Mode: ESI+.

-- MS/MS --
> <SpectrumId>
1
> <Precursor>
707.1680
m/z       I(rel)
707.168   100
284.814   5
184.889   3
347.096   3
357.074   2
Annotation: Reads as siloxane background ion. This scan alone may not settle the call. Confidence 0.93. Retention 9.8 min.

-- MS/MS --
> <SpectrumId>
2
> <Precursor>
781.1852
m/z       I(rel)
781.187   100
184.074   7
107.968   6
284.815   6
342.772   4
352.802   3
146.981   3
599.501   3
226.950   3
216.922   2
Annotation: Reads as siloxane background ion. This scan alone may not settle the call. Confidence 0.84. Retention 10.3 min.

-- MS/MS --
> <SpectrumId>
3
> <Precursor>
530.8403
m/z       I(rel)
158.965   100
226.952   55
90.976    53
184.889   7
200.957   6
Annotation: Likely salt cluster ion: C5H9O12Cl2Na7K+. Confidence 0.85. Retention 10.7 min.

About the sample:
Sample origin: Kyphosus sandwicensis
Instrument: maXis
Preparation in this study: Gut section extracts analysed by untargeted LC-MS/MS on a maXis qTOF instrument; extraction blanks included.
This injection: setting: farmed; treatment: mixed Sargassum and Gracilaria diet; material: pyloric caeca
Dataset: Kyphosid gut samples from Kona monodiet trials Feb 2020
Tags: fish, seaweed, digestion, metabolomics
Accession: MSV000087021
